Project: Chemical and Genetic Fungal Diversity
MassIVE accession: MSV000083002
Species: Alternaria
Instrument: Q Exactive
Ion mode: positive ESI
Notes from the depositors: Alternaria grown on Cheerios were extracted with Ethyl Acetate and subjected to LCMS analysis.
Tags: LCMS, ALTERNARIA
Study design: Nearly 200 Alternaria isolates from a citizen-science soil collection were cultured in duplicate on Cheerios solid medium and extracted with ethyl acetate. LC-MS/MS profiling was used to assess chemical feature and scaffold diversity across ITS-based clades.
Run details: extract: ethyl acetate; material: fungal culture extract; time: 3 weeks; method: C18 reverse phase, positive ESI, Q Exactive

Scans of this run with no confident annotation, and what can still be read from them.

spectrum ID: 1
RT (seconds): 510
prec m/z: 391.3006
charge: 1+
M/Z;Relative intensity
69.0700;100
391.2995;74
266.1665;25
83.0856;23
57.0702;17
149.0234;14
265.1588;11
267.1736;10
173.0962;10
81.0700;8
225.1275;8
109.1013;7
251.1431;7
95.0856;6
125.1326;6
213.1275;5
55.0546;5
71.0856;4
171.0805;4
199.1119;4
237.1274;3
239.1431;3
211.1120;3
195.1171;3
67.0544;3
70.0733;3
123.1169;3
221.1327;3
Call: Best ion formula, uncertain: C28H39O+. Another ion of the same compound would help confirm this. Estimated probability 0.50.

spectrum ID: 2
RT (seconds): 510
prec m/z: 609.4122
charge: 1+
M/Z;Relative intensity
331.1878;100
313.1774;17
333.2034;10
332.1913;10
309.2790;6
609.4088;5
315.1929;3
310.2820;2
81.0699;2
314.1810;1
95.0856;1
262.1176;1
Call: Peaks explained: 333.2034 C18H30NaO4+, 331.1878 C18H28NaO4+, 313.1774 C18H26NaO3+, 309.2790 C20H37O2+. Best ion formula, uncertain: C36H58NaO6+. Estimated probability 0.51.

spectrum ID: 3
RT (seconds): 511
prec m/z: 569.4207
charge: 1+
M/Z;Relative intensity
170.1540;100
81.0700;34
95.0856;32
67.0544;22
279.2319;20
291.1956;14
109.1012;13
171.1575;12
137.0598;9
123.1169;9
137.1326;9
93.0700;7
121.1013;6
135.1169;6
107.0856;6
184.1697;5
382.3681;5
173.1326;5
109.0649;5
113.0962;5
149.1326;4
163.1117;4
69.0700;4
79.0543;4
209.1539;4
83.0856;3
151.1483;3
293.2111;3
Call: Best ion formula, uncertain: C36H57O5+. Another ion of the same compound would help confirm this. Estimated probability 0.77.

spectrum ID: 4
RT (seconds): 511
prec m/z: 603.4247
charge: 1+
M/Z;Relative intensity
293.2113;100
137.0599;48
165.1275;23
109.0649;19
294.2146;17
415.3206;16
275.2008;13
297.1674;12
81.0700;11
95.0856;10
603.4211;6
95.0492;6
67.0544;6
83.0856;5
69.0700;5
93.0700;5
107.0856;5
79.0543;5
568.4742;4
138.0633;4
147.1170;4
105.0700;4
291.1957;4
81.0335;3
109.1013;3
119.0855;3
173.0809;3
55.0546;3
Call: Fragments: 293.2113 C18H29O3+, 165.1275 C11H17O+, 137.0599 C8H9O2+, 109.0649 C7H9O+. Best ion formula, uncertain: C36H59O7+. Estimated probability 0.77.

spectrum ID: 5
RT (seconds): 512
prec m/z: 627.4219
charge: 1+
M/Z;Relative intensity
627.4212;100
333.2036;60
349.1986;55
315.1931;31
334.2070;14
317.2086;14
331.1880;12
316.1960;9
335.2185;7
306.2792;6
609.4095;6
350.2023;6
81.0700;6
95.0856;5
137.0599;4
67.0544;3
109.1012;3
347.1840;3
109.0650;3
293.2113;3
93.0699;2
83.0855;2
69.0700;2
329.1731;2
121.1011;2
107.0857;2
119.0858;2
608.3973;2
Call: Assigned ions: 349.1986 C18H30NaO5+, 333.2036 C18H30NaO4+, 315.1931 C18H28NaO3+. Best ion formula, uncertain: C36H60NaO7+. Estimated probability 0.59.

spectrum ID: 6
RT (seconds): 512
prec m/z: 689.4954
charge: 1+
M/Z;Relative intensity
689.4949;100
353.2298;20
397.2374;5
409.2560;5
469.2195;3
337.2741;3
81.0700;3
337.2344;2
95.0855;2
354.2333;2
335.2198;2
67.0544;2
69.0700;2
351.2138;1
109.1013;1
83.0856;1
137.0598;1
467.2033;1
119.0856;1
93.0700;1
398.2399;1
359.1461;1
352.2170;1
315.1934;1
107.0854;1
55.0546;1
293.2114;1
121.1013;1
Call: Best ion formula, uncertain: C39H70NaO8+. Another ion of the same compound would help confirm this. Estimated probability 0.62.

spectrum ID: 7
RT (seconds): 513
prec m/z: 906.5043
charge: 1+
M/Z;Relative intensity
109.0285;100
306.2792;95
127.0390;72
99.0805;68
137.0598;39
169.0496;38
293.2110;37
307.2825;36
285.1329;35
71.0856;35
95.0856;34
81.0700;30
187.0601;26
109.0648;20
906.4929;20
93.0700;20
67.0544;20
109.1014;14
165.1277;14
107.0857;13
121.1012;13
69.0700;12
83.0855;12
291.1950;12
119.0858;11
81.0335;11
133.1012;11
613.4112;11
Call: Best ion formula, uncertain: C44H76NO18+. A better scan would help confirm this. Estimated probability 0.72.

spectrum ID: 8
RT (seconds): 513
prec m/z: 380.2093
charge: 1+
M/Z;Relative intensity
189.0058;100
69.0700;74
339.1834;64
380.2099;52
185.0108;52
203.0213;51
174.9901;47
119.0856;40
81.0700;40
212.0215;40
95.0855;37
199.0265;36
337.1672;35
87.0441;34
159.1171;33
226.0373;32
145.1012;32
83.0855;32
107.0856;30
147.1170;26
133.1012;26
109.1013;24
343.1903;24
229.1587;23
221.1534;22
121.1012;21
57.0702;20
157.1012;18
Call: Fragments with one fitting formula: 119.0856 C9H11+, 95.0855 C7H11+, 87.0441 C4H7O2+, 81.0700 C6H9+, 69.0700 C5H9+.

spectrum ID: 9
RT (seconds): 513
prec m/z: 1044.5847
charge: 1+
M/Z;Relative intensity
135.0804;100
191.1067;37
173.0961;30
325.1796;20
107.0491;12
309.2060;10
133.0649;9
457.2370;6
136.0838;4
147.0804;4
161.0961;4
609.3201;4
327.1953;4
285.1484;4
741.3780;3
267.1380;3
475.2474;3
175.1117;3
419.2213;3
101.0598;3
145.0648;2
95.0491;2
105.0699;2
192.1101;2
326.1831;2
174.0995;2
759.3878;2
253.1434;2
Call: Assigned ions: 325.1796 C21H25O3+, 309.2060 C18H29O4+, 191.1067 C12H15O2+, 173.0961 C12H13O+, 135.0804 C9H11O+, 107.0491 C7H7O+. Likely formula C63H78O12 ([M+NH4]+, ion C63H82NO12+). Estimated probability 0.77.

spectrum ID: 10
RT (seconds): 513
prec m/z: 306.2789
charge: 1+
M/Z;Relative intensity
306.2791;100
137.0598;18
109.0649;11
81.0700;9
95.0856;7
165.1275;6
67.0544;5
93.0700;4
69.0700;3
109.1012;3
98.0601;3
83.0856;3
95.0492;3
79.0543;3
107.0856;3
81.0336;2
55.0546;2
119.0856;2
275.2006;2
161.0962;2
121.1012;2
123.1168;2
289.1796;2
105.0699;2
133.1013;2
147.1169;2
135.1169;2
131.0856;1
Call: Composition C20H36NO+; not identified further. A better scan would help confirm this. Estimated probability 0.97.

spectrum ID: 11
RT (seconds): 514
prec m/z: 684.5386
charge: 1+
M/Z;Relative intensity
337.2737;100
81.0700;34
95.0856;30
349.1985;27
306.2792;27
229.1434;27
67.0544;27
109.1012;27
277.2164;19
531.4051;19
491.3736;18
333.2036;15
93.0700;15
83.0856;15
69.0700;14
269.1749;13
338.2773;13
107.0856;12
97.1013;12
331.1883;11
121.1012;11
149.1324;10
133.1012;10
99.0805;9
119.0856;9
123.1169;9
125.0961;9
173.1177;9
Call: Best ion formula, uncertain: C39H74NO8+. A better scan would help confirm this. Estimated probability 0.65.

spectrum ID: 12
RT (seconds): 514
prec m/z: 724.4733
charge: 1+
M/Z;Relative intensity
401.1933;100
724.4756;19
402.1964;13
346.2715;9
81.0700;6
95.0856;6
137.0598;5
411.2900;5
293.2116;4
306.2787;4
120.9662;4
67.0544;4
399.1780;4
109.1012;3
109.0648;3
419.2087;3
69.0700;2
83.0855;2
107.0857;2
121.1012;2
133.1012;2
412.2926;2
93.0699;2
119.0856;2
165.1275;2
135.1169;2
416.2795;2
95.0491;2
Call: Fragments with one fitting formula: 137.0598 C8H9O2+, 95.0856 C7H11+, 81.0700 C6H9+.

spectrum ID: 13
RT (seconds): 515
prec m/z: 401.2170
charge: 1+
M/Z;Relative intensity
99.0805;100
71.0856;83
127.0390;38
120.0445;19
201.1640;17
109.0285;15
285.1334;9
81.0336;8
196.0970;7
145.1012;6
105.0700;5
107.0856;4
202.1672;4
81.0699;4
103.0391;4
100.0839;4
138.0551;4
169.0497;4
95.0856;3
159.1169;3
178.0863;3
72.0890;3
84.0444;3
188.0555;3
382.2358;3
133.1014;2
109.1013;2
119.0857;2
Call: Fragments: 285.1334 C14H21O6+, 201.1640 C15H21+, 127.0390 C6H7O3+, 109.0285 C6H5O2+, 99.0805 C6H11O+, 71.0856 C5H11+. Likely formula C20H32O8 ([M+H]+, ion C20H33O8+). Estimated probability 0.74.

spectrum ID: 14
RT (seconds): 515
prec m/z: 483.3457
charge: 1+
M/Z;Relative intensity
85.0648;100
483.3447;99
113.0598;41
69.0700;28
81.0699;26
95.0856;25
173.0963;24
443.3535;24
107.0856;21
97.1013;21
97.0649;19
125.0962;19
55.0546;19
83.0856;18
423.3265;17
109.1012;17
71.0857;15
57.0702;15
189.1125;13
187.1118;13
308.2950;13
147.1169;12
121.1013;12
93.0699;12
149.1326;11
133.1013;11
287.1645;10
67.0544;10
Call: Fragments with one fitting formula: 113.0598 C6H9O2+, 95.0856 C7H11+, 85.0648 C5H9O+, 81.0699 C6H9+, 69.0700 C5H9+. Formula candidates: C31H47O4+ (score 0.49, explains 96%).

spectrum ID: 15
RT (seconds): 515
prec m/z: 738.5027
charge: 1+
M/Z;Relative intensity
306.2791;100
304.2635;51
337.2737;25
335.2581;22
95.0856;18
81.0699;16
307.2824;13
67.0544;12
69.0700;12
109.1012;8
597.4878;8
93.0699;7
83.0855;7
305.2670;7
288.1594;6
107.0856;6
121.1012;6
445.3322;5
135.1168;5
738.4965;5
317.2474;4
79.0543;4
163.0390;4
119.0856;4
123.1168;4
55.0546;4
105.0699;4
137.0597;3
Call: Tentatively the lipid PE 34:2 (C39H74NO8P, [M+Na]+). Another ion of the same compound would help confirm this. Estimated probability 0.64.

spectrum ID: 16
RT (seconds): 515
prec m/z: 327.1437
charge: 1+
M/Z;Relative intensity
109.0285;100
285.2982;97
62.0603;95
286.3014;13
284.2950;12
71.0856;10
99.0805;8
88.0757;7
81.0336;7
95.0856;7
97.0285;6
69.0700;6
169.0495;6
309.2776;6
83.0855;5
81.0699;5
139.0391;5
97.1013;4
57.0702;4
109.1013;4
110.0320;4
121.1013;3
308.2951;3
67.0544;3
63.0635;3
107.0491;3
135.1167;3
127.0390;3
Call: Best ion formula, uncertain: C16H23O7+. A better scan would help confirm this. Some main peaks are unassigned, so the spectrum may be mixed.

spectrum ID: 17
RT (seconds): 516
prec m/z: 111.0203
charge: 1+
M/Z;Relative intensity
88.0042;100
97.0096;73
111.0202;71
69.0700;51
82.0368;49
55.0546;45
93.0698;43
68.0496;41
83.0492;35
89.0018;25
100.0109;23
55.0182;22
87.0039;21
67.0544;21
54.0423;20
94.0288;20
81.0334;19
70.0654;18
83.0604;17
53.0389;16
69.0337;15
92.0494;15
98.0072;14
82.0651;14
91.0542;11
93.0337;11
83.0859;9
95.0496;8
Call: Fragments with one fitting formula: 55.0182 C3H3O+.

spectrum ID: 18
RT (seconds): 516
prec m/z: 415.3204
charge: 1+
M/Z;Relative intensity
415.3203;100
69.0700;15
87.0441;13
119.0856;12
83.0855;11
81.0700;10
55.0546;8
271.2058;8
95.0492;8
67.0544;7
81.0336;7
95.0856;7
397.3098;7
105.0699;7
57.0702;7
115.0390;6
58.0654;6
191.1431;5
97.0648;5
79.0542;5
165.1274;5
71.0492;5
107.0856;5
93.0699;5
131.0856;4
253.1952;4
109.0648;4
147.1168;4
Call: Losses from the precursor: H2O to 397.3098. Fragment formulas: 87.0441 C4H7O2+, 69.0700 C5H9+. Likely formula C27H42O3 ([M+H]+, ion C27H43O3+). Estimated probability 0.84.

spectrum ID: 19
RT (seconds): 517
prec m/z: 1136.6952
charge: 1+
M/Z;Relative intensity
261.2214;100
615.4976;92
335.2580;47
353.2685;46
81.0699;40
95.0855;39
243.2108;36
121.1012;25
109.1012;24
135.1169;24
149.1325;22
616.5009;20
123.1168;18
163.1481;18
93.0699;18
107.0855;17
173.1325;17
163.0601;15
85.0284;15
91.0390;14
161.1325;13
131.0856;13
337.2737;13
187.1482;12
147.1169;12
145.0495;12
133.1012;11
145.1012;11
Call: Best ion formula, uncertain: C59H94N9O13+. Another ion of the same compound would help confirm this. Estimated probability 0.57.
